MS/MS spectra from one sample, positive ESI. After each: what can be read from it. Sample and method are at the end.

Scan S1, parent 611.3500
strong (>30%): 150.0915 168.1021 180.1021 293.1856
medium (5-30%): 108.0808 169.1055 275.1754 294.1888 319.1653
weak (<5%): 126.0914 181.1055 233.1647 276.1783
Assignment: Best ion formula, uncertain: C33H47N4O7+. Class: Tetrapyrroles and derivatives. It comes off at 3.9 min.
Assigned peaks: 319.1653 = C17H23N2O4+ | 293.1856 = C16H25N2O3+ | 275.1754 = C16H23N2O2+ | 180.1021 = C10H14NO2+ | 168.1021 = C9H14NO2+ | 150.0915 = C9H12NO+ | 126.0914 = C7H12NO+ | 108.0808 = C7H10N+

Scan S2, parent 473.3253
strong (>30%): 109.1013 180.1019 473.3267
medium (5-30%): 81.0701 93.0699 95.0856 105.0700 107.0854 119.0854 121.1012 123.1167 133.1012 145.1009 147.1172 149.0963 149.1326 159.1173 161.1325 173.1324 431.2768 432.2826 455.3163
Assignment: Best ion formula, uncertain: C29H45O5+. It comes off at 3.9 min.
Assigned peaks: 473.3267 = C29H45O5+ (precursor) | 455.3163 = C29H43O4+ (H2O lost) | 431.2768 = C26H39O5+ (C3H6 lost) | 173.1324 = C13H17+ | 161.1325 = C12H17+ | 159.1173 = C12H15+ | 149.1326 = C11H17+ | 149.0963 = C10H13O+ | 147.1172 = C11H15+ | 145.1009 = C11H13+ | 133.1012 = C10H13+ | 123.1167 = C9H15+ | 121.1012 = C9H13+ | 119.0854 = C9H11+ | 109.1013 = C8H13+ | 107.0854 = C8H11+ | 105.0700 = C8H9+ | 95.0856 = C7H11+ | 93.0699 = C7H9+ | 81.0701 = C6H9+
Possible structures for C29H44O5 [M+H]+ (probability): Hecogenin acetate, CC(=O)OC1CCC2(C)C(CCC3C2CC(=O)C2(C)C3CC3OC4(CCC(C)CO4)C(C)C32)C1 (9%) | Emerione B, CC1=CC2(C)C(C(C)=CC3(C)OC(C)C4(C)OC34)C(C)(C(O)C(C)C(=O)C(C)C)C2C2(C)OC12 (4%) | other (87%)

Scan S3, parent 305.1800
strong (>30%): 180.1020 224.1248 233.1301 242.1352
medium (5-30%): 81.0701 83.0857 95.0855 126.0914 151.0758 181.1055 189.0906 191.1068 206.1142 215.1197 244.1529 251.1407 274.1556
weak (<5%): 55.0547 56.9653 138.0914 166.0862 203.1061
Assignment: Fragments with one fitting formula: 95.0855 C7H11+, 83.0857 C6H11+, 81.0701 C6H9+. It comes off at 3.9 min.

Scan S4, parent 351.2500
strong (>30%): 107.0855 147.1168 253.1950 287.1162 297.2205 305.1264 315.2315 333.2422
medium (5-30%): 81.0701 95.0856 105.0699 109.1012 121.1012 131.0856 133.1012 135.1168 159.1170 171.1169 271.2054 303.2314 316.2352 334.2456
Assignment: Fragments with one fitting formula: 147.1168 C11H15+, 135.1168 C10H15+, 133.1012 C10H13+, 131.0856 C10H11+, 121.1012 C9H13+, 109.1012 C8H13+, 107.0855 C8H11+, 105.0699 C8H9+, 95.0856 C7H11+, 81.0701 C6H9+. Ranked ion formulas (unconfirmed): C19H36NaO4+ 0.21. It comes off at 3.9 min.

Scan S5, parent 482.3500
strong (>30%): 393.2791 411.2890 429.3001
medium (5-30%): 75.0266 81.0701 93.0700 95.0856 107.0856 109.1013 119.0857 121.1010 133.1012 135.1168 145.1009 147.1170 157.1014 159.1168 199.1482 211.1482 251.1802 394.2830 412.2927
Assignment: Ion C27H48NO6+, likely [M+NH4]+ of C27H44O6; structure open. This scan alone may not settle the call. It comes off at 3.9 min.
Assigned peaks: 429.3001 = C27H41O4+ (2 H2O + NH3 lost) | 411.2890 = C27H39O3+ (H9NO3 lost) | 393.2791 = C27H37O2+ (H11NO4 lost) | 251.1802 = C19H23+ | 211.1482 = C16H19+ | 199.1482 = C15H19+ | 159.1168 = C12H15+ | 157.1014 = C12H13+ | 147.1170 = C11H15+ | 145.1009 = C11H13+ | 135.1168 = C10H15+ | 133.1012 = C10H13+ | 121.1010 = C9H13+ | 119.0857 = C9H11+ | 109.1013 = C8H13+ | 107.0856 = C8H11+ | 95.0856 = C7H11+ | 93.0700 = C7H9+ | 81.0701 = C6H9+

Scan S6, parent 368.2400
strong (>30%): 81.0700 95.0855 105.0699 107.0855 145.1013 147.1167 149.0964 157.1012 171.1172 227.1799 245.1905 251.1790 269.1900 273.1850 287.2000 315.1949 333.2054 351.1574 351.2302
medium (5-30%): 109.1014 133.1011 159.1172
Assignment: Ion C20H34NO5+, likely [M+NH4]+ of C20H30O5; structure open. It comes off at 3.9 min.
Assigned peaks: 333.2054 = C20H29O4+ (H2O + NH3 lost) | 315.1949 = C20H27O3+ (2 H2O + NH3 lost) | 287.2000 = C19H27O2+ (CH7NO3 lost) | 273.1850 = C18H25O2+ (C2H9NO3 lost) | 269.1900 = C19H25O+ (CH9NO4 lost) | 251.1790 = C19H23+ | 245.1905 = C17H25O+ | 227.1799 = C17H23+ | 171.1172 = C13H15+ | 159.1172 = C12H15+ | 157.1012 = C12H13+ | 149.0964 = C10H13O+ | 147.1167 = C11H15+ | 145.1013 = C11H13+ | 133.1011 = C10H13+ | 109.1014 = C8H13+ | 107.0855 = C8H11+ | 105.0699 = C8H9+ | 95.0855 = C7H11+ | 81.0700 = C6H9+

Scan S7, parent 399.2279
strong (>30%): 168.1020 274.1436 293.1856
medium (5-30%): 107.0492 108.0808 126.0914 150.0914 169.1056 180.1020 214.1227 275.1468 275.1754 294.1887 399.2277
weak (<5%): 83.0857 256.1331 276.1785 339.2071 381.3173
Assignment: Ion C23H31N2O4+, likely [M+H]+ of C23H30N2O4; structure open. It comes off at 4.0 min.
Assigned peaks: 399.2277 = C23H31N2O4+ (precursor) | 339.2071 = C21H27N2O2+ (C2H4O2 lost) | 293.1856 = C16H25N2O3+ | 275.1754 = C16H23N2O2+ | 274.1436 = C16H20NO3+ | 256.1331 = C16H18NO2+ | 214.1227 = C14H16NO+ | 180.1020 = C10H14NO2+ | 168.1020 = C9H14NO2+ | 150.0914 = C9H12NO+ | 126.0914 = C7H12NO+ | 108.0808 = C7H10N+ | 107.0492 = C7H7O+ | 83.0857 = C6H11+

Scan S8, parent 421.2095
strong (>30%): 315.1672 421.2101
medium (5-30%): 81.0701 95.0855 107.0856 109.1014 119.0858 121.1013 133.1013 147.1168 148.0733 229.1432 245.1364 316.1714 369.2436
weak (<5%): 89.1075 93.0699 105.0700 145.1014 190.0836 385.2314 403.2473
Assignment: Ion C23H30N2NaO4+, likely [M+Na]+ of C23H30N2O4; structure open. This ion alone may not settle the call. It comes off at 4.0 min.
Assigned peaks: 421.2101 = C23H30N2NaO4+ (precursor) | 315.1672 = C16H24N2NaO3+ | 229.1432 = C12H21O4+ | 190.0836 = C9H13NNaO2+ | 148.0733 = C7H11NNaO+ | 147.1168 = C11H15+ | 133.1013 = C10H13+ | 121.1013 = C9H13+ | 119.0858 = C9H11+ | 109.1014 = C8H13+ | 107.0856 = C8H11+ | 95.0855 = C7H11+ | 93.0699 = C7H9+ | 89.1075 = C4H13N2+ | 81.0701 = C6H9+

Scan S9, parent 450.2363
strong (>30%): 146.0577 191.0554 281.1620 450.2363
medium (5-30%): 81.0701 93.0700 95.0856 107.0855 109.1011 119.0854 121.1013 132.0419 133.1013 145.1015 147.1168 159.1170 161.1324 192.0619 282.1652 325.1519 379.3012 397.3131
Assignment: Fragments with one fitting formula: 161.1324 C12H17+, 159.1170 C12H15+, 147.1168 C11H15+, 145.1015 C11H13+, 133.1013 C10H13+, 121.1013 C9H13+, 119.0854 C9H11+, 109.1011 C8H13+, 107.0855 C8H11+, 95.0856 C7H11+, 93.0700 C7H9+, 81.0701 C6H9+. It comes off at 4.0 min.

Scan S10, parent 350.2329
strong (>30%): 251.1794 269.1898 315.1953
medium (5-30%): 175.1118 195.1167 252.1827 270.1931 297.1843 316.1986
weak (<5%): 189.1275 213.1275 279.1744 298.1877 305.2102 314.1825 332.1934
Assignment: [M+NH4]+ of C20H28O4; a weak lead is CC(C)(O)c1ccc2c(c1)C(O)CC1C(C)(C(=O)O)CCCC21C or something close to it. It comes off at 4.0 min.
Assigned peaks: 315.1953 = C20H27O3+ (H2O + NH3 lost) | 297.1843 = C20H25O2+ (2 H2O + NH3 lost) | 269.1898 = C19H25O+ (CH7NO3 lost) | 251.1794 = C19H23+ (CH9NO4 lost) | 175.1118 = C12H15O+
Possible structures for C20H28O4 [M+NH4]+ (probability): CC(C)(O)c1ccc2c(c1)C(O)CC1C(C)(C(=O)O)CCCC21C (28%) | CC(CO)c1ccc2c(c1)C(O)CC1C(C)(C(=O)O)CCCC21C (12%) | 1beta,7beta-Dihydroxydehydroabietic acid, CC(C)c1ccc2c(c1)C(O)CC1C(C)(C(=O)O)CCC(O)C21C (5%) | CC(C)(O)c1ccc2c(c1)CCC1C(C)(C(=O)O)CCC(O)C21C (3%) | CC(O)(CO)c1ccc2c(c1)CCC1C(C)(C(=O)O)CCCC21C (3%) | other (49%)

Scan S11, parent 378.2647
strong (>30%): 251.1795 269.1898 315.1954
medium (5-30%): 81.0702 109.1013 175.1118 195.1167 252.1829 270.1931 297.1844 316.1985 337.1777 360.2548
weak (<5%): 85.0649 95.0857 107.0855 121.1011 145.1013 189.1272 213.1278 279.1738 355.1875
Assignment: Ion C22H36NO4+, likely [M+NH4]+ of C22H32O4; structure open. Class: Prenol lipids. It comes off at 4.0 min.
Assigned peaks: 360.2548 = C22H34NO3+ (H2O lost) | 315.1954 = C20H27O3+ (C2H9NO lost) | 297.1844 = C20H25O2+ (C2H11NO2 lost) | 269.1898 = C19H25O+ | 251.1795 = C19H23+ | 195.1167 = C15H15+ | 189.1272 = C13H17O+ | 175.1118 = C12H15O+ | 109.1013 = C8H13+ | 95.0857 = C7H11+ | 85.0649 = C5H9O+ | 81.0702 = C6H9+

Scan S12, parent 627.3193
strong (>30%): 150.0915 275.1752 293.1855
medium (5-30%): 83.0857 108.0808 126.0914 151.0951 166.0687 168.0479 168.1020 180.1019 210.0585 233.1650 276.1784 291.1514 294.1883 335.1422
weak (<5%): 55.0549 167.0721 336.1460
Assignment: Best ion formula, uncertain: C33H47N4O6S+. It comes off at 4.0 min.
Assigned peaks: 293.1855 = C16H25N2O3+ | 275.1752 = C16H23N2O2+ | 233.1650 = C14H21N2O+ | 210.0585 = C10H12NO2S+ | 180.1019 = C10H14NO2+ | 168.1020 = C9H14NO2+ | 168.0479 = C8H10NOS+ | 166.0687 = C9H12NS+ | 150.0915 = C9H12NO+ | 126.0914 = C7H12NO+ | 108.0808 = C7H10N+ | 83.0857 = C6H11+

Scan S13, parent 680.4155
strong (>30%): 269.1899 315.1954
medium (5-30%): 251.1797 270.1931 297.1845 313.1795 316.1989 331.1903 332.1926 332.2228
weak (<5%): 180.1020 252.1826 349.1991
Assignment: Best ion formula, uncertain: C40H58NO8+. It comes off at 4.0 min.
Assigned peaks: 332.2228 = C20H30NO3+ | 331.1903 = C20H27O4+ | 315.1954 = C20H27O3+ | 313.1795 = C20H25O3+ | 297.1845 = C20H25O2+ | 269.1899 = C19H25O+ | 251.1797 = C19H23+ | 180.1020 = C10H14NO2+

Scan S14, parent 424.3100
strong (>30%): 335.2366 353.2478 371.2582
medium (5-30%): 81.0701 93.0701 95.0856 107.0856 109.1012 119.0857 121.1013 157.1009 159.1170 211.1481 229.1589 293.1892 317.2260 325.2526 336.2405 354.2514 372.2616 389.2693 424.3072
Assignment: Fragments with one fitting formula: 159.1170 C12H15+, 157.1009 C12H13+, 121.1013 C9H13+, 119.0857 C9H11+, 109.1012 C8H13+, 107.0856 C8H11+, 95.0856 C7H11+, 93.0701 C7H9+, 81.0701 C6H9+. It comes off at 4.0 min.

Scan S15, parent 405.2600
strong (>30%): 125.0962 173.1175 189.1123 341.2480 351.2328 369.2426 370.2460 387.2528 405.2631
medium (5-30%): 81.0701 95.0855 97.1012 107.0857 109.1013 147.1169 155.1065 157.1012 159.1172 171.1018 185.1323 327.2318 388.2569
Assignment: Best ion formula, uncertain: C22H38NaO5+. This scan alone may not settle the call. It comes off at 4.0 min.
Assigned peaks: 405.2631 = C22H38NaO5+ (precursor) | 387.2528 = C22H36NaO4+ (H2O lost) | 189.1123 = C9H17O4+ | 185.1323 = C14H17+ | 173.1175 = C9H17O3+ | 171.1018 = C9H15O3+ | 159.1172 = C12H15+ | 157.1012 = C12H13+ | 155.1065 = C9H15O2+ | 147.1169 = C11H15+ | 125.0962 = C8H13O+ | 109.1013 = C8H13+ | 107.0857 = C8H11+ | 97.1012 = C7H13+ | 95.0855 = C7H11+ | 81.0701 = C6H9+

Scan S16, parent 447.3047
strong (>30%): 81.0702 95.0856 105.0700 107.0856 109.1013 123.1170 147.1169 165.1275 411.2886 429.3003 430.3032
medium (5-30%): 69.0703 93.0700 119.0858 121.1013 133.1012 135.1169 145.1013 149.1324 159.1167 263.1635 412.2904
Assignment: Fragments with one fitting formula: 159.1167 C12H15+, 149.1324 C11H17+, 147.1169 C11H15+, 145.1013 C11H13+, 135.1169 C10H15+, 133.1012 C10H13+, 123.1170 C9H15+, 121.1013 C9H13+, 119.0858 C9H11+, 109.1013 C8H13+, 107.0856 C8H11+, 105.0700 C8H9+, 95.0856 C7H11+, 93.0700 C7H9+, 81.0702 C6H9+, 69.0703 C5H9+. It comes off at 4.0 min.

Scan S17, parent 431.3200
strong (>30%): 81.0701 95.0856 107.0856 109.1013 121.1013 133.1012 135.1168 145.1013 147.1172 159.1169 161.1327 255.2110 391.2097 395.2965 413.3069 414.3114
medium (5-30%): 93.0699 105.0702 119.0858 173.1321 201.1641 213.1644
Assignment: Fragments with one fitting formula: 173.1321 C13H17+, 161.1327 C12H17+, 159.1169 C12H15+, 147.1172 C11H15+, 145.1013 C11H13+, 135.1168 C10H15+, 133.1012 C10H13+, 121.1013 C9H13+, 119.0858 C9H11+, 109.1013 C8H13+, 107.0856 C8H11+, 105.0702 C8H9+, 95.0856 C7H11+, 93.0699 C7H9+, 81.0701 C6H9+. Ranked ion formulas (unconfirmed): C24H47O4S+ 0.23. It comes off at 4.0 min.

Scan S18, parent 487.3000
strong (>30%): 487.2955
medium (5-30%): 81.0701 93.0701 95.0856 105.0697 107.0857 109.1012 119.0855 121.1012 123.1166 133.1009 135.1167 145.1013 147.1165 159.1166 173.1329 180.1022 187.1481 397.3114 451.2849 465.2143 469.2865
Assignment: Fragments with one fitting formula: 173.1329 C13H17+, 159.1166 C12H15+, 147.1165 C11H15+, 145.1013 C11H13+, 135.1167 C10H15+, 133.1009 C10H13+, 123.1166 C9H15+, 121.1012 C9H13+, 119.0855 C9H11+, 109.1012 C8H13+, 107.0857 C8H11+, 105.0697 C8H9+, 95.0856 C7H11+, 93.0701 C7H9+, 81.0701 C6H9+. Ranked ion formulas (unconfirmed): C28H43N2O3S+ 0.46. It comes off at 4.0 min.

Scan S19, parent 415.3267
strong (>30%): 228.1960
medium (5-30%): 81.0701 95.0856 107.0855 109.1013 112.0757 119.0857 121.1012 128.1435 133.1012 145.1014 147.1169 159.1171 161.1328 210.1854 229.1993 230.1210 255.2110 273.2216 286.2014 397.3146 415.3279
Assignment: Mass differences fit H2O to 397.3146. Ranked ion formulas (unconfirmed): C21H43N4O4+ 0.58. The first would be C21H42N4O4 as [M+H]+. Under C21H43N4O4+: main product ions: 286.2014 C15H28NO4+, 273.2216 C19H29O+, 255.2110 C19H27+, 228.1960 C13H26NO2+, 210.1854 C13H24NO+, 161.1328 C12H17+, 159.1171 C12H15+, 147.1169 C11H15+, 145.1014 C11H13+, 133.1012 C10H13+, 128.1435 C8H18N+, 121.1012 C9H13+, 119.0857 C9H11+, 112.0757 C6H10NO+, 109.1013 C8H13+, 107.0855 C8H11+, 95.0856 C7H11+, 81.0701 C6H9+. It comes off at 4.0 min.

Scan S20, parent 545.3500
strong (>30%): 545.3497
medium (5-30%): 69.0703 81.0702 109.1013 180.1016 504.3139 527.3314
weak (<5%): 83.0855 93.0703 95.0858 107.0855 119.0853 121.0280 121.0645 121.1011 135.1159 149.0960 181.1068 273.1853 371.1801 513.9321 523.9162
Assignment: Best ion formula, uncertain: C32H49O7+. This scan alone may not settle the call. It comes off at 4.0 min.
Assigned peaks: 545.3497 = C32H49O7+ (precursor) | 273.1853 = C18H25O2+ | 149.0960 = C10H13O+ | 135.1159 = C10H15+ | 121.1011 = C9H13+ | 121.0645 = C8H9O+ | 121.0280 = C7H5O2+ | 119.0853 = C9H11+ | 109.1013 = C8H13+ | 107.0855 = C8H11+ | 95.0858 = C7H11+ | 93.0703 = C7H9+ | 83.0855 = C6H11+ | 81.0702 = C6H9+ | 69.0703 = C5H9+

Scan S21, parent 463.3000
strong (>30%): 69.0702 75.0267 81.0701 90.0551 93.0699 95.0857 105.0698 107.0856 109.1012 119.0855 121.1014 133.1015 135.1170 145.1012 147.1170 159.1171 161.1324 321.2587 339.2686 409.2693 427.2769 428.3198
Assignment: Mass differences fit 2 H2O to 427.2769, 3 H2O to 409.2693. Fragments with one fitting formula: 161.1324 C12H17+, 159.1171 C12H15+, 147.1170 C11H15+, 145.1012 C11H13+, 135.1170 C10H15+, 133.1015 C10H13+, 121.1014 C9H13+, 119.0855 C9H11+, 109.1012 C8H13+, 107.0856 C8H11+, 105.0698 C8H9+, 95.0857 C7H11+, 93.0699 C7H9+, 90.0551 C3H8NO2+, 81.0701 C6H9+, 69.0702 C5H9+. It comes off at 4.0 min.

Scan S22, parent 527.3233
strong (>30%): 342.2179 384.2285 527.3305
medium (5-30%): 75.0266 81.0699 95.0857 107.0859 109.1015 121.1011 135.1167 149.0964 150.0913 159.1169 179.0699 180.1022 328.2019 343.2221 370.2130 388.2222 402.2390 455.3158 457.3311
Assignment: Fragments with one fitting formula: 159.1169 C12H15+, 135.1167 C10H15+, 121.1011 C9H13+, 109.1015 C8H13+, 107.0859 C8H11+, 95.0857 C7H11+, 81.0699 C6H9+. It comes off at 4.1 min.

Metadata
Sample origin: Rattus norvegicus
MS platform: Q Exactive
Sample: material: feces
Study: ONR RatStudy
